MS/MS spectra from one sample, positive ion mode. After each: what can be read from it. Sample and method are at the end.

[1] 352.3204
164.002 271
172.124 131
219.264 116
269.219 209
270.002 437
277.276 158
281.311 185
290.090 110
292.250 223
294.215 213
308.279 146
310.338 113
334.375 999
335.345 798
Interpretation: Ion formula C20H43NNaO2+; adduct and structure open. This ion alone may not settle the call. Much of the strong signal is not assigned to this ion. Elutes at 1886 s.

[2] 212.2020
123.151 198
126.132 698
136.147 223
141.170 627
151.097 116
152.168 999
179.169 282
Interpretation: Ion formula probably C13H26NO+. Much of the strong signal is not assigned to this ion. Elutes at 1889 s.

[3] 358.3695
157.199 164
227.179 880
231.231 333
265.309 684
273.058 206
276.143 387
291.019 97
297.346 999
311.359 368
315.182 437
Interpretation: Ion formula probably C22H48NO2+. Elutes at 1891 s.

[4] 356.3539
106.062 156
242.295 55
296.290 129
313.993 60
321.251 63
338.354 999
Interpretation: Ion formula C22H46NO2+; adduct and structure open. Much of the strong signal is not assigned to this ion. Elutes at 1893 s.

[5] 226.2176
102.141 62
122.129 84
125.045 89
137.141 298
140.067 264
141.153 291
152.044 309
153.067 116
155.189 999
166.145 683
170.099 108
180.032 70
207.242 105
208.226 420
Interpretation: Ion formula probably C14H28NO+. This scan alone may not settle the call. Much of the strong signal is not assigned to this ion. Elutes at 1893 s.

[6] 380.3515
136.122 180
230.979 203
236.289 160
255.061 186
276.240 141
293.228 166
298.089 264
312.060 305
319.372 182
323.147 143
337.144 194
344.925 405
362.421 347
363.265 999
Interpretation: Ion formula probably C22H47NNaO2+. This ion alone may not settle the call. Much of the strong signal is not assigned to this ion. Elutes at 1894 s.

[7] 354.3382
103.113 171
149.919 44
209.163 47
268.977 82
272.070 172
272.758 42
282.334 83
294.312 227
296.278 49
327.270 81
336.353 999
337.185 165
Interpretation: Ion formula probably C22H44NO2+. Much of the strong signal is not assigned to this ion. Elutes at 1894 s.

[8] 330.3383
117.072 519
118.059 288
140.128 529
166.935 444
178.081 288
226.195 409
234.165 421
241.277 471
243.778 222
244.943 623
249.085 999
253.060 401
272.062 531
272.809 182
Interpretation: Ion formula probably C20H44NO2+. Much of the strong signal is not assigned to this ion. Elutes at 1898 s.

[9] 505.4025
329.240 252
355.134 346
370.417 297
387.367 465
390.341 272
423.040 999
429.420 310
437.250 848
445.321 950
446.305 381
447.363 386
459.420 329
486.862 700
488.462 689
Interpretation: Ion formula probably C30H53N2O4+. This scan alone may not settle the call. Much of the strong signal is not assigned to this ion. Elutes at 1899 s.

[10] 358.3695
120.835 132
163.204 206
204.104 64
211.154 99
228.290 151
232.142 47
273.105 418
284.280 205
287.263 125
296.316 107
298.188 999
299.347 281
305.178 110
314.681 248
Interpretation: Ion formula probably C22H48NO2+. Elutes at 1900 s.

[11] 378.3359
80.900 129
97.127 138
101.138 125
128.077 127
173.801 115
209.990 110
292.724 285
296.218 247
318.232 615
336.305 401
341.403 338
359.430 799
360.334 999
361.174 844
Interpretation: Ion formula C22H45NNaO2+; adduct and structure open. This ion alone may not settle the call. Much of the strong signal is not assigned to this ion. Elutes at 1900 s.

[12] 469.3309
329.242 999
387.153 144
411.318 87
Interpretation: Ion formula probably C28H46NaO4+. This scan alone may not settle the call. Elutes at 1901 s.

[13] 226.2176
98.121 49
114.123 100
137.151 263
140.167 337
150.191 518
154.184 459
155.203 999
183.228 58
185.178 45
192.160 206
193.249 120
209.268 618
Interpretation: Ion formula probably C14H28NO+. This scan alone may not settle the call. Much of the strong signal is not assigned to this ion. Elutes at 1903 s.

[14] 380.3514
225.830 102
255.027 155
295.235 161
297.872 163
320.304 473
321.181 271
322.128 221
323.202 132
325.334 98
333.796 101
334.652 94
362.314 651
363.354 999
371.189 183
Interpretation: Ion formula C22H47NNaO2+; adduct and structure open. This ion alone may not settle the call. Elutes at 1903 s.

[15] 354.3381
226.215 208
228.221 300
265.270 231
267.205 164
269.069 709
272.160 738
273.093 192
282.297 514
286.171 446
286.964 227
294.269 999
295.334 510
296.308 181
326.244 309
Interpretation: Ion formula probably C22H44NO2+. Much of the strong signal is not assigned to this ion. Elutes at 1904 s.

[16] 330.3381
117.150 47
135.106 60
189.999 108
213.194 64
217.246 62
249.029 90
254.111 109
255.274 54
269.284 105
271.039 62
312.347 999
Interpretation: Ion formula C20H44NO2+; adduct and structure open. Much of the strong signal is not assigned to this ion. Elutes at 1907 s.

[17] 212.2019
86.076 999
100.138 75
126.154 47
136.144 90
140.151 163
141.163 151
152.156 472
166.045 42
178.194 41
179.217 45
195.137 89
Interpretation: Ion formula probably C13H26NO+. Much of the strong signal is not assigned to this ion. Elutes at 1908 s.

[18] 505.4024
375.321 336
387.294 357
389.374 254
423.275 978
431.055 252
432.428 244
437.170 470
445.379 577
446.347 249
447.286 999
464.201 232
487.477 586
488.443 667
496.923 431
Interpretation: Ion formula probably C30H53N2O4+. This scan alone may not settle the call. Much of the strong signal is not assigned to this ion. Elutes at 1909 s.

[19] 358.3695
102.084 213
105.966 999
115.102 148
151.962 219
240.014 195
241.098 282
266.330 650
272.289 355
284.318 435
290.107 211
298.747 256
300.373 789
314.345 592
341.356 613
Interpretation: Ion formula probably C22H48NO2+. Much of the strong signal is not assigned to this ion. Elutes at 1910 s.

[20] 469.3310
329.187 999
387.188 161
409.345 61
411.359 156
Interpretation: Ion formula C28H46NaO4+; adduct and structure open. This scan alone may not settle the call. Much of the strong signal is not assigned to this ion. Elutes at 1911 s.

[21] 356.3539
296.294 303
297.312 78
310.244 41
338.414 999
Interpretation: Ion formula probably C22H46NO2+. Much of the strong signal is not assigned to this ion. Elutes at 1912 s.

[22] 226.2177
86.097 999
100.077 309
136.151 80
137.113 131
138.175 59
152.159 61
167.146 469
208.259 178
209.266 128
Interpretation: Ion formula probably C14H28NO+. (p = 0.79). Elutes at 1912 s.
Peak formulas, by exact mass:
  100.077 C5H10NO+
  86.097 C5H12N+

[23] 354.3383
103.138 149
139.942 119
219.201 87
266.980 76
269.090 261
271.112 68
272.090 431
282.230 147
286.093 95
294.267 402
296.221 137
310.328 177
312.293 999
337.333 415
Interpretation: Ion formula probably C22H44NO2+. Much of the strong signal is not assigned to this ion. Elutes at 1913 s.

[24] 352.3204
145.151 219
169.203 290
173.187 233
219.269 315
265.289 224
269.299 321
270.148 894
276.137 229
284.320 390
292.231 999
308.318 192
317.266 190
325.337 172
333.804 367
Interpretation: Ion formula probably C20H43NNaO2+. This ion alone may not settle the call. Much of the strong signal is not assigned to this ion. Elutes at 1914 s.

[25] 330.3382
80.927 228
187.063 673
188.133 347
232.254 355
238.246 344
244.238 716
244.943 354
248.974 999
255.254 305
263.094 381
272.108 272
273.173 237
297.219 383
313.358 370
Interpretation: Ion formula probably C20H44NO2+. Much of the strong signal is not assigned to this ion. Elutes at 1917 s.

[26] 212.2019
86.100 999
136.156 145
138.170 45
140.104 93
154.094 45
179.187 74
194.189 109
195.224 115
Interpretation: Ion formula probably C13H26NO+. This scan alone may not settle the call. Much of the strong signal is not assigned to this ion. Elutes at 1917 s.

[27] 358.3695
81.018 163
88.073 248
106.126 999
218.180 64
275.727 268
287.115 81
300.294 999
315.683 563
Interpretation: Ion formula probably C22H48NO2+. Much of the strong signal is not assigned to this ion. Elutes at 1919 s.

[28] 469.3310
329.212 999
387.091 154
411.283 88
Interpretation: Likely formula C28H46O4 ([M+Na]+, ion C28H46NaO4+). Likely class: Benzene and substituted derivatives. This scan alone may not settle the call. (p = 0.71). Elutes at 1920 s.
Peak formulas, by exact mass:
  329.212 C21H29O3+

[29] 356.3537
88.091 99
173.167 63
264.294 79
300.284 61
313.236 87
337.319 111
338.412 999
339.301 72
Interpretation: Ion formula C22H46NO2+; adduct and structure open. Much of the strong signal is not assigned to this ion. Elutes at 1922 s.

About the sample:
Source: Homo sapiens
Acquired on: LTQ Orbitrap Velos
Preparation in this study: Bligh-Dyer chloroform/methanol/water extraction with internal standards; reverse-phase CSH C18 LC-MS/MS on Velos Orbitrap, positive mode, 34 min gradient.
Sample: time: 48 h; material: cells; treatment: viral protein M plasmid; strain: HEK293T
Project: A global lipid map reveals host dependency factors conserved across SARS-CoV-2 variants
